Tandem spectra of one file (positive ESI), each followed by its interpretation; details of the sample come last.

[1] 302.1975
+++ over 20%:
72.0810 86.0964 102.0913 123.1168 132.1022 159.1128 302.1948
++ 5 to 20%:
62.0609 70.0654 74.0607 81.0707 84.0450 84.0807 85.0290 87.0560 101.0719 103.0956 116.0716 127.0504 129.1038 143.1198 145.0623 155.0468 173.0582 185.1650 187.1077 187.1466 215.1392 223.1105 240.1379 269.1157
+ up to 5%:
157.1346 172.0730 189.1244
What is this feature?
Ion formula probably C15H28NO5+. Estimated probability 0.71. RT = 45 s.
Peak assignments: m/z 302.1948 precursor; m/z 132.1022 C6H14NO2+; m/z 123.1168 C9H15+; m/z 116.0716 C5H10NO2+; m/z 102.0913 C5H12NO+; m/z 86.0964 C5H12N+; m/z 85.0290 C4H5O2+; m/z 84.0807 C5H10N+; m/z 84.0450 C4H6NO+; m/z 81.0707 C6H9+; m/z 74.0607 C3H8NO+; m/z 72.0810 C4H10N+; m/z 70.0654 C4H8N+; m/z 62.0609 C2H8NO+

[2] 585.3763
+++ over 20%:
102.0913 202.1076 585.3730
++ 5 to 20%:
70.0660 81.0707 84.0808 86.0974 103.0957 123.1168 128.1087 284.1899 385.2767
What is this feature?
Ion formula probably C30H53N2O9+. Estimated probability 0.69. RT = 117 s.
Ranked candidates for C30H52N2O9 [M+H]+: CC1(C)CC(OC(=O)CCC(=O)OC2CC(C)(C)N(CCOC(=O)CCC(=O)O)C(C)(C)C2)CC(C)(C)N1CCO (in silico) (0.10); not listed (0.90)
Peak assignments: m/z 585.3730 precursor; m/z 284.1899 C18H24N2O+•; m/z 202.1076 C9H16NO4+; m/z 123.1168 C9H15+; m/z 102.0913 C5H12NO+; m/z 86.0974 C5H12N+; m/z 84.0808 C5H10N+; m/z 81.0707 C6H9+; m/z 70.0660 C4H8N+

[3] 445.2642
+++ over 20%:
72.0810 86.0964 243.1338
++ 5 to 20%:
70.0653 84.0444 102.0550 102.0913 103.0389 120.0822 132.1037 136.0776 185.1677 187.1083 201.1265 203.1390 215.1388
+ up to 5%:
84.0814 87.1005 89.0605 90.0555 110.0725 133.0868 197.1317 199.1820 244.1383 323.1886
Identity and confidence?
Likely formula C20H36N4O7 ([M+H]+, ion C20H37N4O7+). Likely class: Polypeptides. A better scan would help confirm this. Estimated probability 0.87. RT = 135 s.
Peak assignments: m/z 243.1338 C11H19N2O4+; m/z 215.1388 C10H19N2O3+; m/z 203.1390 C9H19N2O3+; m/z 201.1265 C14H17O+; m/z 197.1317 C15H17+; m/z 187.1083 C8H15N2O3+; m/z 103.0389 C4H7O3+; m/z 102.0913 C5H12NO+; m/z 102.0550 C4H8NO2+; m/z 89.0605 C4H9O2+; m/z 86.0964 C5H12N+; m/z 84.0814 C5H10N+; m/z 84.0444 C4H6NO+; m/z 72.0810 C4H10N+; m/z 70.0653 C4H8N+

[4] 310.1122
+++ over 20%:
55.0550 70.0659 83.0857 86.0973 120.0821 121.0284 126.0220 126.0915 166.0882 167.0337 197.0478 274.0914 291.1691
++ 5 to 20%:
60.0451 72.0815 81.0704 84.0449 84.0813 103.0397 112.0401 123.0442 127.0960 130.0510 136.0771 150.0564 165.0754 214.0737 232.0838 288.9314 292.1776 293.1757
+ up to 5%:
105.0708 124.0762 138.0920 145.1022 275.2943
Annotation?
Tentatively N-acetylneuraminate, CC(=O)NC1C(O)CC(O)(C(=O)O)OC1C(O)C(O)CO or a related isomer (C11H19NO9, [M+H]+). A better scan would help confirm this. Estimated probability 0.61. RT = 159 s.
Ranked candidates for C11H19NO9 [M+H]+: N-acetylneuraminate, CC(=O)NC1C(O)CC(O)(C(=O)O)OC1C(O)C(O)CO (0.40); Aceneuramic acid, CC(=O)NC(C(O)CC(=O)C(=O)O)C(O)C(O)C(O)CO (0.05); CC(=O)NC1C(O)CC(O)(C(=O)O)OC(CO)C(O)C1O (0.03); not listed (0.52)
Peak assignments: m/z 274.0914 C11H16NO7+ (2 H2O lost); m/z 167.0337 C8H7O4+; m/z 165.0754 C6H13O5+; m/z 138.0920 C8H12NO+; m/z 126.0915 C7H12NO+; m/z 124.0762 C7H10NO+; m/z 123.0442 C7H7O2+; m/z 121.0284 C7H5O2+; m/z 112.0401 C5H6NO2+; m/z 105.0708 C8H9+; m/z 103.0397 C4H7O3+; m/z 86.0973 C5H12N+; m/z 84.0813 C5H10N+; m/z 84.0449 C4H6NO+; m/z 83.0857 C6H11+; m/z 81.0704 C6H9+; m/z 72.0815 C4H10N+; m/z 70.0659 C4H8N+; m/z 60.0451 C2H6NO+; m/z 55.0550 C4H7+

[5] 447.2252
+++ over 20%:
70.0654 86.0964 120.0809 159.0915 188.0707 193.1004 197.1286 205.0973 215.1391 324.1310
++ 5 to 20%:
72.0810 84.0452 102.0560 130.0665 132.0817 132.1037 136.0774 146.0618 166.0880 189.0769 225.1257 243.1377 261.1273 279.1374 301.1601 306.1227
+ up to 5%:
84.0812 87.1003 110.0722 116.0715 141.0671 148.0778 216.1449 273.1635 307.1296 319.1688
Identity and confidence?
Tentatively CCC(C)C(NC(=O)C(N)CCC(=O)O)C(=O)NC(Cc1c[nH]c2ccccc12)C(=O)O or a related isomer (C22H30N4O6, [M+H]+). Likely class: Polypeptides. Estimated probability 0.52. RT = 160 s.
Peak assignments: m/z 324.1310 C15H20N2O6+•; m/z 279.1374 C19H19O2+; m/z 261.1273 C19H17O+; m/z 243.1377 C16H19O2+; m/z 215.1391 C10H19N2O3+; m/z 205.0973 C11H13N2O2+; m/z 197.1286 C10H17N2O2+; m/z 193.1004 C15H13+; m/z 188.0707 C11H10NO2+; m/z 159.0915 C10H11N2+; m/z 132.0817 C9H10N+; m/z 120.0809 C8H10N+; m/z 116.0715 C5H10NO2+; m/z 102.0560 C4H8NO2+; m/z 86.0964 C5H12N+; m/z 84.0452 C4H6NO+; m/z 72.0810 C4H10N+; m/z 70.0654 C4H8N+

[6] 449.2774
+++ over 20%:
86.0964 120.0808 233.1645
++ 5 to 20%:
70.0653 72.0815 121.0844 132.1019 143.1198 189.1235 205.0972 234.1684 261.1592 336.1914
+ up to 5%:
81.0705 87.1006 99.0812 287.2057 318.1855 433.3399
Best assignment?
Likely formula C23H36N4O5 ([M+H]+, ion C23H37N4O5+). Likely class: Polypeptides. A better scan would help confirm this. Estimated probability 0.85. RT = 183 s.
Peak assignments: m/z 336.1914 C17H26N3O4+; m/z 318.1855 C22H24NO+; m/z 261.1592 C15H21N2O2+; m/z 233.1645 C14H21N2O+; m/z 205.0972 C11H13N2O2+; m/z 189.1235 C8H17N2O3+; m/z 132.1019 C6H14NO2+; m/z 120.0808 C8H10N+; m/z 99.0812 C6H11O+; m/z 86.0964 C5H12N+; m/z 72.0815 C4H10N+; m/z 70.0653 C4H8N+

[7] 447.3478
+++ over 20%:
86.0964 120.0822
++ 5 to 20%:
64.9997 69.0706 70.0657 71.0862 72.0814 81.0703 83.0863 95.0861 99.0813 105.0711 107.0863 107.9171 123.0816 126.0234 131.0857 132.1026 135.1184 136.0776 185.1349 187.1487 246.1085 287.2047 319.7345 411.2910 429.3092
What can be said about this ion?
By mass alone: 132.1026 C6H14NO2+, 131.0857 C10H11+, 107.0863 C8H11+, 99.0813 C6H11O+, 95.0861 C7H11+, 86.0964 C5H12N+, 83.0863 C6H11+, 81.0703 C6H9+, 72.0814 C4H10N+, 71.0862 C5H11+, 70.0657 C4H8N+, 69.0706 C5H9+. RT = 192 s

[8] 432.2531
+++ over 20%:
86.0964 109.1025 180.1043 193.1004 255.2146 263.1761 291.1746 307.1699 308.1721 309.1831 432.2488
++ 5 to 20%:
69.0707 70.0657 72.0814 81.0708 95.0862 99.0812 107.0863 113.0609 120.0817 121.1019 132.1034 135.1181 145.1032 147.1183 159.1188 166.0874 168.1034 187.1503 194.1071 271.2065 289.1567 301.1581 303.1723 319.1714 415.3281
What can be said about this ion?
By mass alone: 121.1019 C9H13+, 120.0817 C8H10N+, 107.0863 C8H11+, 99.0812 C6H11O+, 95.0862 C7H11+, 86.0964 C5H12N+, 81.0708 C6H9+, 72.0814 C4H10N+, 70.0657 C4H8N+, 69.0707 C5H9+. RT = 194 s

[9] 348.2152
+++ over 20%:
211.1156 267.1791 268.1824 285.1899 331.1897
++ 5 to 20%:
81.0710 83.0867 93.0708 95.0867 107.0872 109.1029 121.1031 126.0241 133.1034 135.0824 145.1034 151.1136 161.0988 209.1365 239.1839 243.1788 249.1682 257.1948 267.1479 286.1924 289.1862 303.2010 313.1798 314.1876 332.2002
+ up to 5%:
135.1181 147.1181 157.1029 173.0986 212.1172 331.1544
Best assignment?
Losses from the precursor: NH3 to 331.1897, H2O + NH3 to 313.1798. By mass alone: 93.0708 C7H9+. RT = 200 s

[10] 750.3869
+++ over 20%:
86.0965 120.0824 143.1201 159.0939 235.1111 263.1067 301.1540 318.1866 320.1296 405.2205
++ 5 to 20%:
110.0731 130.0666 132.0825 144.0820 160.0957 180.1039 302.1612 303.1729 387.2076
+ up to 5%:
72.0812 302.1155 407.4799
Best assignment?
Likely formula C38H51N7O9 ([M+H]+, ion C38H52N7O9+). Likely class: Polypeptides. Estimated probability 0.95. RT = 213 s.
Peak assignments: m/z 405.2205 C30H29O+; m/z 302.1155 C16H12N7+; m/z 301.1540 C17H21N2O3+; m/z 263.1067 C18H15O2+; m/z 235.1111 C17H15O+; m/z 86.0965 C5H12N+; m/z 72.0812 C4H10N+

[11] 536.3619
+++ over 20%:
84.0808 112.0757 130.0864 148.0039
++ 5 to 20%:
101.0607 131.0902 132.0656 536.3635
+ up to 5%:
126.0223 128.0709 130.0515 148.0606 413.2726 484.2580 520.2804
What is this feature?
By mass alone: 132.0656 C5H10NO3+, 101.0607 C5H9O2+, 84.0808 C5H10N+. RT = 216 s

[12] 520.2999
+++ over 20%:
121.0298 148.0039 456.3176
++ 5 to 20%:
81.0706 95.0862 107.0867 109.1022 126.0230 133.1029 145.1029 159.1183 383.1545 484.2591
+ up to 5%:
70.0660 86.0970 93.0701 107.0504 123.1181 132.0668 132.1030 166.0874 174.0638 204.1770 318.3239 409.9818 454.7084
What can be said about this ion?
By mass alone: 109.1022 C8H13+, 95.0862 C7H11+, 81.0706 C6H9+. RT = 227 s

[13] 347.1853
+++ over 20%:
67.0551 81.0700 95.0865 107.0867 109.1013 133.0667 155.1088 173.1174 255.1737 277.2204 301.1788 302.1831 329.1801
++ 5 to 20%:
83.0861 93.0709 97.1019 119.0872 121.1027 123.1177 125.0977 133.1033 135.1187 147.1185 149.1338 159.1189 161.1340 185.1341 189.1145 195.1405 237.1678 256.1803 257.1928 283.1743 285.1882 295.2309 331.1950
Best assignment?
Ion formula C20H27O5+; adduct and structure open. A better scan would help confirm this. Estimated probability 0.96. RT = 235 s.
Peak assignments: m/z 301.1788 C19H25O3+ (CH2O2 lost); m/z 255.1737 C18H23O+ (C2H4O4 lost); m/z 173.1174 C9H17O3+; m/z 123.1177 C9H15+; m/z 109.1013 C8H13+; m/z 97.1019 C7H13+; m/z 95.0865 C7H11+; m/z 83.0861 C6H11+; m/z 81.0700 C6H9+; m/z 67.0551 C5H7+

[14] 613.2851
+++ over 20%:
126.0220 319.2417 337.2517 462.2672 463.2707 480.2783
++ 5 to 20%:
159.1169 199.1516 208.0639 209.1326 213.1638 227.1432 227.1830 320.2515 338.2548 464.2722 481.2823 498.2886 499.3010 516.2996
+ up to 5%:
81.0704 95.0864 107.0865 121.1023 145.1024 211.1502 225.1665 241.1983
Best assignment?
Tentatively 3-Sulfocholyltaurine, CC(CCC(=O)NCCS(=O)(=O)O)C1CCC2C3C(O)CC4CC(OS(=O)(=O)O)CCC4(C)C3CC(O)C12C or a related isomer (C26H45NO10S2, [M+NH4]+). Likely class: Steroids and steroid derivatives. Estimated probability 0.52. RT = 248 s.
Ranked candidates for C26H45NO10S2 [M+NH4]+: 3-Sulfocholyltaurine, CC(CCC(=O)NCCS(=O)(=O)O)C1CCC2C3C(O)CC4CC(OS(=O)(=O)O)CCC4(C)C3CC(O)C12C (0.28); CC(CCC(=O)NCCS(=O)(=O)O)C1CCC2C3C(OS(=O)(=O)O)CC4CC(O)CCC4(C)C3CC(O)C12C (0.14); CC(CCC(=O)NCCS(=O)(=O)O)C1CCC2C3C(O)CC4CC(O)CCC4(C)C3CC(OS(=O)(=O)O)C12C (in silico) (0.03); not listed (0.55)
Peak assignments: m/z 516.2996 C26H46NO7S+ (H3NO3S lost); m/z 499.3010 C25H43N2O8+; m/z 498.2886 C23H48NO6S2+; m/z 462.2672 C22H40NO9+; m/z 241.1983 C15H29S+; m/z 227.1830 C14H27S+; m/z 227.1432 C16H19O+; m/z 225.1665 C14H25S+; m/z 213.1638 C16H21+; m/z 208.0639 C7H14NO4S+; m/z 199.1516 C12H23S+; m/z 159.1169 C12H15+; m/z 126.0220 C2H8NO3S+; m/z 95.0864 C7H11+

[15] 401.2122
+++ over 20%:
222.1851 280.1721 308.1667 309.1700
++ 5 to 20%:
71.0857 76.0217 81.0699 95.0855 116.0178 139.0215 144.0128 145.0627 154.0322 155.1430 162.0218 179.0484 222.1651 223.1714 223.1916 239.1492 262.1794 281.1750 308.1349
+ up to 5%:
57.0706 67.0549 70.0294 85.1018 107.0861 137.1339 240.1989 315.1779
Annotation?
Likely formula C19H32N2O5S ([M+H]+, ion C19H33N2O5S+). Estimated probability 0.80. RT = 249 s.
Peak assignments: m/z 308.1667 C17H26NO2S+ (C2H7NO3 lost); m/z 280.1721 C16H26NOS+; m/z 262.1794 C16H24NO2+; m/z 222.1851 C14H24NO+; m/z 162.0218 C5H8NO3S+; m/z 155.1430 C10H19O+; m/z 154.0322 C7H8NOS+; m/z 139.0215 C7H7OS+; m/z 95.0855 C7H11+; m/z 85.1018 C6H13+; m/z 81.0699 C6H9+; m/z 76.0217 C2H6NS+; m/z 71.0857 C5H11+; m/z 70.0294 C3H4NO+; m/z 57.0706 C4H9+

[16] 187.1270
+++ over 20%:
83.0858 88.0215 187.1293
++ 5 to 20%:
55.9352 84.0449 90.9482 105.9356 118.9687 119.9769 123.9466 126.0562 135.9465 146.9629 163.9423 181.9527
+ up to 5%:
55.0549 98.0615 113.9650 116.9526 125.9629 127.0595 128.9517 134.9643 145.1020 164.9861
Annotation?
Ion formula probably C9H19N2S+. This spectrum alone may not be enough to confirm it. Estimated probability 0.80. RT = 249 s.
Ranked candidates for C9H18N2S [M+H]+: 3-cyclohexyl-1,1-dimethylthiourea, CN(C)C(=S)NC1CCCCC1 (0.41); not listed (0.59)
Peak assignments: m/z 88.0215 C3H6NS+ (C6H13N lost); m/z 83.0858 C6H11+

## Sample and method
Organism: Mus musculus
MS platform: Q-Exactive
Preparation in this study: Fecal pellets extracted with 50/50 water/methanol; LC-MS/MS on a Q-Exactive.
Sample metadata: medium: high-fat diet; dose: 8 weeks; time: collection 6; genotype: LDLR knockout; cage: 4; treatment: room air control; extract: 50/50 water/methanol; latitude and longitude as deposited: 32.84 N, 117.26 W; setting: On counter; material: feces
Title: Mouse Fecal Metabolites
